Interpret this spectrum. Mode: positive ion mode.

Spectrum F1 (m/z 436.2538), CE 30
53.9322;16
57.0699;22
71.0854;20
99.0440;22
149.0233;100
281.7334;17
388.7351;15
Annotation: Small ions: 99.0440 C5H7O2+, 71.0854 C5H11+, 57.0699 C4H9+. No formula scored well. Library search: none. The spectrum may be mixed. Retention 676 s.

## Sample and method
Organism: Caenorhabditis elegans
Mass spectrometer: Thermo Orbitrap ID-X Tribrid
Run details: material: whole worms (day 1 adults); medium: NGM plates with OP50, 51 mM NaCl; method: positive mode lipidomics, C18; time: day 1 adult; genotype: osm-8(dr170) mutant; sample source: C.Elegans tissue
Dataset: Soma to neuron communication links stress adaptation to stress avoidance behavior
